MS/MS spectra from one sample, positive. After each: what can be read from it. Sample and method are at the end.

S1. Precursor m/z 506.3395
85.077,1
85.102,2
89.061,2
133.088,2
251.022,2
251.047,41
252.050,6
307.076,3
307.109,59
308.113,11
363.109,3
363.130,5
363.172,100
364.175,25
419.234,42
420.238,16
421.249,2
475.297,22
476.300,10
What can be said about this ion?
Neutral losses: CH5N to 475.297. Candidate ion formulas, none certain: C29H49NO4P+ (score 0.75, explains 57%). If right, neutral C29H48NO4P, [M+H]+. Under C29H49NO4P+: fragments: 475.297 C28H44O4P+, 419.234 C24H36O4P+, 363.172 C20H28O4P+, 307.109 C16H20O4P+, 251.047 C12H12O4P+. It comes off at 385 s.

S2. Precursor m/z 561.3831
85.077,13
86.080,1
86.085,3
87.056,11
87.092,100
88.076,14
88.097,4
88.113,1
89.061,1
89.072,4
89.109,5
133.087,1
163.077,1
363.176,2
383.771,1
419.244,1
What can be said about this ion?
By mass alone: 88.076 C4H10NO+, 87.092 C4H11N2+, 87.056 C3H7N2O+, 85.077 C4H9N2+. Candidate ion formulas, none certain: C39H49N2O+ (score 0.40, explains 59%). It comes off at 387 s.

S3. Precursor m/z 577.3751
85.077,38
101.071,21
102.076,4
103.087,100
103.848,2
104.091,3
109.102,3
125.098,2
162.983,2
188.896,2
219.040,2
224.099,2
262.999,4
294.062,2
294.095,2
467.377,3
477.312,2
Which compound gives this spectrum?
By mass alone: 103.087 C4H11N2O+, 101.071 C4H9N2O+, 85.077 C4H9N2+. It comes off at 391 s.

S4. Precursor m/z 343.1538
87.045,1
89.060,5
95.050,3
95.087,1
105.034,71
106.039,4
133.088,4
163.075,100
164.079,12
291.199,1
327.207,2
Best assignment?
Tentatively Di(propylene glycol) dibenzoate, CC(COCC(C)OC(=O)c1ccccc1)OC(=O)c1ccccc1 (C20H22O5, [M+H]+). Class: Benzene and substituted derivatives. Confidence 0.61. It comes off at 397 s.
Ranked candidates for C20H22O5 [M+H]+: Di(propylene glycol) dibenzoate, CC(COCC(C)OC(=O)c1ccccc1)OC(=O)c1ccccc1: 61% | 2-(2-benzoyloxypropoxy)propyl benzoate, CC(COC(=O)c1ccccc1)OCC(C)OC(=O)c1ccccc1: 11% | 3-(3-benzoyloxypropoxy)propyl benzoate, O=C(OCCCOCCCOC(=O)c1ccccc1)c1ccccc1: 10% | 2-(1-benzoyloxypropan-2-yloxy)propyl benzoate, CC(COC(=O)c1ccccc1)OC(C)COC(=O)c1ccccc1: 9% | something else: 9%
Fragment ions: 163.075 = C10H11O2+ | 105.034 = C7H5O+

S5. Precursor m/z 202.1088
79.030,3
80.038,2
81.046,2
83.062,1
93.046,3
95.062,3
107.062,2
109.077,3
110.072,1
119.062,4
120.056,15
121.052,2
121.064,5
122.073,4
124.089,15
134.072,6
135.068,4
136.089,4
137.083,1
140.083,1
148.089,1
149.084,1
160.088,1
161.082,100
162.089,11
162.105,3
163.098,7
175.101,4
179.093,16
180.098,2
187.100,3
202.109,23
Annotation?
Best ion formula, uncertain: C10H12N5+. Another ion of the same compound would help confirm this. Confidence 0.90. It comes off at 408 s.
Fragment ions: 202.109 = C10H12N5+ (precursor) | 163.098 = C8H11N4+ (C2HN lost) | 162.089 = C8H10N4+• | 161.082 = C8H9N4+ (C2H3N lost) | 134.072 = C7H8N3+ (C3H4N2 lost) | 120.056 = C6H6N3+ (C4H6N2 lost)

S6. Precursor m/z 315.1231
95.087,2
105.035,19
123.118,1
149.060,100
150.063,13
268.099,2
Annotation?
Best ion formula, uncertain: C18H19O5+. Another ion of the same compound would help confirm this. Confidence 0.61. It comes off at 412 s.
Fragment ions: 149.060 = C9H9O2+

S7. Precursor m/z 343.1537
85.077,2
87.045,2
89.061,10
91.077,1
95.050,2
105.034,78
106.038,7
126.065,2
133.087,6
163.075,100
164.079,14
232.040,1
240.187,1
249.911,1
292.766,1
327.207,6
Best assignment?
Candidate ion formulas, none certain: C20H23O5+ (score 0.84, explains 42%). Under C20H23O5+: peaks explained: 163.075 C10H11O2+, 105.034 C7H5O+. It comes off at 419 s.

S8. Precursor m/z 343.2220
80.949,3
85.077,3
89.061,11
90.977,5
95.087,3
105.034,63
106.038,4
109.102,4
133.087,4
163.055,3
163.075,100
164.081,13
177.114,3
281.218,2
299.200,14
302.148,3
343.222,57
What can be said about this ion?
Candidate ion formulas, none certain: C17H31N2O5+ (score 0.19, explains 41%). It comes off at 437 s.

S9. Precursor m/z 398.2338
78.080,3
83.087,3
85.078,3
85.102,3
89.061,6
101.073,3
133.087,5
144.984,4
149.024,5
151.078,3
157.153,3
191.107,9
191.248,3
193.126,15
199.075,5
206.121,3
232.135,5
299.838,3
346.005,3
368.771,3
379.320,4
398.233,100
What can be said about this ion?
Best ion formula, uncertain: C24H32NO4+. This scan alone may not settle the call. It comes off at 438 s.

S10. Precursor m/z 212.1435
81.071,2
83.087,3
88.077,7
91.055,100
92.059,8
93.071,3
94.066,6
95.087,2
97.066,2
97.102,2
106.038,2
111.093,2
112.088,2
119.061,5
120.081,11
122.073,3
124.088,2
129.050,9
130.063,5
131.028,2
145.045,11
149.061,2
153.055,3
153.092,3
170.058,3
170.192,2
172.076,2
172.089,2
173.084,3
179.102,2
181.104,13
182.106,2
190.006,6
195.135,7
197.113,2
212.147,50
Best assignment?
Likely dibemethine, CN(Cc1ccccc1)Cc1ccccc1 (C15H17N, [M+H]+). This scan alone may not settle the call. Confidence 0.72. It comes off at 440 s.
Ranked candidates for C15H17N [M+H]+: dibemethine, CN(Cc1ccccc1)Cc1ccccc1: 72% | something else: 28%
Fragment ions: 120.081 = C8H10N+ (piece *N(C)Cc1ccccc1) | 91.055 = C7H7+ benzyl/tropylium

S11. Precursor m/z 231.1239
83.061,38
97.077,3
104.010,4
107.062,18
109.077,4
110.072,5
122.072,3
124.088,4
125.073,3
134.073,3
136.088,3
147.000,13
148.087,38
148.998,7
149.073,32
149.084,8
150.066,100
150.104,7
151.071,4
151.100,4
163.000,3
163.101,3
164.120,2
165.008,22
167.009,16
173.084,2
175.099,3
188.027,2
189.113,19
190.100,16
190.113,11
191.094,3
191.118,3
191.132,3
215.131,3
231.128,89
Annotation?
Neutral losses: C2H2O to 189.113. Candidate ion formulas, none certain: C12H15N4O+ (score 0.64, explains 50%). If right, neutral C12H14N4O, [M+H]+. Under C12H15N4O+: main product ions: 189.113 C10H13N4+, 150.066 C7H8N3O+, 148.087 C8H10N3+, 110.072 C5H8N3+, 83.061 C4H7N2+. It comes off at 441 s.

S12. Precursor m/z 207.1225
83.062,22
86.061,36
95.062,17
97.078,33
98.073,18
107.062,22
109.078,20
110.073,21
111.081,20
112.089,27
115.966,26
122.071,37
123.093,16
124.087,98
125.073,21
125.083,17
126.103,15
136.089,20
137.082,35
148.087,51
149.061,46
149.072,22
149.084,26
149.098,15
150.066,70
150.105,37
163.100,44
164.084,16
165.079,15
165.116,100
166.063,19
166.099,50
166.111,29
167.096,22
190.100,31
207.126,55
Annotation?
By mass alone: 148.087 C8H10N3+, 137.082 C6H9N4+, 124.087 C6H10N3+, 122.071 C6H8N3+, 86.061 C4H8NO+. It comes off at 442 s.

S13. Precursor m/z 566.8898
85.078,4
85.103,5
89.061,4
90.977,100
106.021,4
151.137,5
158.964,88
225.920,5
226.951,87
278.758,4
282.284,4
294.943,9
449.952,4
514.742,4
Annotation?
Likely inorganic or metal-containing ion. Confidence 0.80. It comes off at 447 s.

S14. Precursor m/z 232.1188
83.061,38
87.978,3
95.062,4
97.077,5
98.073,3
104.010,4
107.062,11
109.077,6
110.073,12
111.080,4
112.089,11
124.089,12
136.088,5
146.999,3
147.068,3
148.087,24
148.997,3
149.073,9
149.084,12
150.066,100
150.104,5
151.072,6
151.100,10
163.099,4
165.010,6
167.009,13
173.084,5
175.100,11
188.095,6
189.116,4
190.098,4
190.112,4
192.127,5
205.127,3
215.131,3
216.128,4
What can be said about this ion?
Best ion formula, uncertain: C11H14N5O+. Another ion of the same compound would help confirm this. Confidence 0.77. It comes off at 460 s.
Fragment ions: 150.066 = C7H8N3O+ (C4H6N2 lost) | 149.084 = C9H11NO+• | 148.087 = C8H10N3+ (C3H4N2O lost) | 111.080 = C7H11O+ | 83.061 = C4H7N2+

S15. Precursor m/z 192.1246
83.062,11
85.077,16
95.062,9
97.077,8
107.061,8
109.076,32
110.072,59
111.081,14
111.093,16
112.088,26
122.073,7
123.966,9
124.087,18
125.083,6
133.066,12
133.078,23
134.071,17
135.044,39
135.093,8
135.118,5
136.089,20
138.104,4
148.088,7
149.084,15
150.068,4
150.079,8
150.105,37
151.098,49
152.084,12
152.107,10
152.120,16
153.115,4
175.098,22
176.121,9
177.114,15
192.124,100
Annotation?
The ion is C9H14N5+. Another ion of the same compound would help confirm this. It comes off at 462 s.

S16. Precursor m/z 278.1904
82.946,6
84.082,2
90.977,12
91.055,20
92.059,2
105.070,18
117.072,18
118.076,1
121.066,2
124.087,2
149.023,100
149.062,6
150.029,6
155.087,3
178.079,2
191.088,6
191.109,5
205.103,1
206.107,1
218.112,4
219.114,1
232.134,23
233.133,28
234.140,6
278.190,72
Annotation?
The ion is C20H24N+. It comes off at 464 s.

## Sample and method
Source: Homo sapiens
Mass spectrometer: Q Exactive
Preparation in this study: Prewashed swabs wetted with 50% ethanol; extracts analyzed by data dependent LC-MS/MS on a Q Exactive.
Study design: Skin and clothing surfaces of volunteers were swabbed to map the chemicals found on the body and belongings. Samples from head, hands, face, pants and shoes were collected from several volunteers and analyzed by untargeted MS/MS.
Extract: 50% ethanol swab
Material: skin and surface swab
Dataset: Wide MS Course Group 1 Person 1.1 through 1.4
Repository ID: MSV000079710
